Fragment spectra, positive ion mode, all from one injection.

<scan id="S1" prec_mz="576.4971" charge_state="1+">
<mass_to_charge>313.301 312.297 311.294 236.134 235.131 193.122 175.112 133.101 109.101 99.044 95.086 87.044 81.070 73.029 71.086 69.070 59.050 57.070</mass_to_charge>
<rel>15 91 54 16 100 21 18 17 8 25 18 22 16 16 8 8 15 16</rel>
<annotation>"" "" "C20H39O2+" "" "C12H20NaO3+" "C12H17O2+" "C12H15O+" "C10H13+" "C8H13+" "C5H7O2+" "C7H11+" "C4H7O2+" "C6H9+" "C3H5O2+" "C5H11+" "C5H9+" "C3H7O+" "C4H9+"</annotation>
</scan>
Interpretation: Ion C34H67NNaO4+, likely [M+Na]+ of C34H67NO4; structure open. A better scan would help confirm this. Estimated probability 0.77. Elutes at 7.6 min.

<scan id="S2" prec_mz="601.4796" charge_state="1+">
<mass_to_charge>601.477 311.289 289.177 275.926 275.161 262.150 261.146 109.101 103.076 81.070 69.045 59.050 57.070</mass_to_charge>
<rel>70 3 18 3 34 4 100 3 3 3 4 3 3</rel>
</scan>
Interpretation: Formula candidates: C33H65N2O7+ 0.19. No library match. Elutes at 7.6 min.

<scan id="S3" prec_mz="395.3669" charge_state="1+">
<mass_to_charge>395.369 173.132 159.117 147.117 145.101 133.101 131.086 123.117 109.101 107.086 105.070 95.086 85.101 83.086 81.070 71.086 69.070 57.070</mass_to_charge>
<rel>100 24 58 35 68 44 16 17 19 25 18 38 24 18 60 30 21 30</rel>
<annotation>"C29H47+ precursor" "C13H17+" "C12H15+" "C11H15+" "C11H13+" "C10H13+" "C10H11+" "C9H15+" "C8H13+" "C8H11+" "C8H9+" "C7H11+" "C6H13+" "C6H11+" "C6H9+" "C5H11+" "C5H9+" "C4H9+"</annotation>
</scan>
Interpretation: Ion C29H47+, likely [M+H-2H2O]+ of C29H50O2; structure open. Likely class: Steroids and steroid derivatives. Estimated probability 0.86. Elutes at 7.6 min.

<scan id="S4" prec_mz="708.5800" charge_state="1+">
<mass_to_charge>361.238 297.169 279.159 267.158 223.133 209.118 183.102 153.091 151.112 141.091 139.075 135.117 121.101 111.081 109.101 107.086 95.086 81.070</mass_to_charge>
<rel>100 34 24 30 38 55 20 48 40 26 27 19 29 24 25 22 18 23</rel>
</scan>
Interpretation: Small ions: 151.112 C10H15O+, 135.117 C10H15+, 111.081 C7H11O+, 109.101 C8H13+, 107.086 C8H11+, 95.086 C7H11+, 81.070 C6H9+. Formula candidates: C42H78NO7+ 0.29. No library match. Elutes at 7.6 min.

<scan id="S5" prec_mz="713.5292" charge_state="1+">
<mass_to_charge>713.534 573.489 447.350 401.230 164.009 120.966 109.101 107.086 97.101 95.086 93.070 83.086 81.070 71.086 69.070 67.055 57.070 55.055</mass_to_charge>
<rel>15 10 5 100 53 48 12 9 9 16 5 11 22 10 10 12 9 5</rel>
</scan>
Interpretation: Small ions: 109.101 C8H13+, 107.086 C8H11+, 97.101 C7H13+, 95.086 C7H11+, 93.070 C7H9+, 83.086 C6H11+, 81.070 C6H9+, 71.086 C5H11+, 69.070 C5H9+, 67.055 C5H7+, 57.070 C4H9+, 55.055 C4H7+. No confident formula. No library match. Elutes at 7.6 min.

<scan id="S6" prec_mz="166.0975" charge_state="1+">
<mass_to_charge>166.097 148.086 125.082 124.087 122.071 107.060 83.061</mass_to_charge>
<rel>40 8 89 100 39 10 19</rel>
<annotation>"C8H12N3O+ precursor" "C8H10N3+ loss of H2O" "" "C6H10N3+ loss of C2H2O" "C6H8N3+ loss of C2H4O" "C6H7N2+ loss of C2H5NO" "C4H7N2+ loss of C4H5NO"</annotation>
</scan>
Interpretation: Ion C8H12N3O+, likely [M+H]+ of C8H11N3O; structure open. Estimated probability 0.87. Elutes at 7.6 min.
Candidates for C8H11N3O [M+H]+, with the chance of each: N-[(2-methylpyrimidin-4-yl)methyl]acetamide, CC(=O)NCc1ccnc(C)n1, p=0.05 | CC(=O)Cc1cnc(C)nc1N (in silico), p=0.05 | Cc1ncc(CCC=O)c(N)n1 (in silico), p=0.03 | other, p=0.87

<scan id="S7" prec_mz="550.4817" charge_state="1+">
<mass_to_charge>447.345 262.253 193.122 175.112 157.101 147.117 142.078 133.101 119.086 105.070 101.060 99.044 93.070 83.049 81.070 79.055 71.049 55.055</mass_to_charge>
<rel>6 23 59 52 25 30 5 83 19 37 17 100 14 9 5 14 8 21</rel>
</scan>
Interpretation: Formula candidates: C34H64NO4+ 0.78. Under C34H64NO4+: fragment formulas: 262.253 C18H32N+, 193.122 C12H17O2+, 175.112 C12H15O+, 157.101 C12H13+, 147.117 C11H15+, 133.101 C10H13+, 119.086 C9H11+, 105.070 C8H9+, 101.060 C5H9O2+, 99.044 C5H7O2+, 93.070 C7H9+, 83.049 C5H7O+, 81.070 C6H9+, 79.055 C6H7+, 71.049 C4H7O+, 55.055 C4H7+. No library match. Elutes at 7.6 min.

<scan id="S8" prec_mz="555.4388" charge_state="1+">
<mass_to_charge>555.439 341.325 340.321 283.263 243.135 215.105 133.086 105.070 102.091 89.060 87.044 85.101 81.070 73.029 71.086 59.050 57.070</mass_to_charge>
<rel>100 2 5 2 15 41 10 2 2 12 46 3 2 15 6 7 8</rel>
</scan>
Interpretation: Small ions: 89.060 C4H9O2+, 87.044 C4H7O2+, 85.101 C6H13+, 73.029 C3H5O2+, 71.086 C5H11+, 59.050 C3H7O+, 57.070 C4H9+. Possible markers: 89.060 (polyethylene glycol unit). No confident formula. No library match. Elutes at 7.6 min.

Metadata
Sample origin: Homo sapiens
Instrument: Q Exactive
Study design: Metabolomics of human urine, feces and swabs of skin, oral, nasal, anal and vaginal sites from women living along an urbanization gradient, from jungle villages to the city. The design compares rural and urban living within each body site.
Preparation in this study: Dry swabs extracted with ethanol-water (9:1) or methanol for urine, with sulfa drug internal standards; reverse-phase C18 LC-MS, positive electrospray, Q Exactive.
Clinical group: healthy
Method: C18 positive ESI, Q Exactive
Material: arm skin
Extract: ethanol-water (9:1)
Study: Amerindians UrbanizationGradient
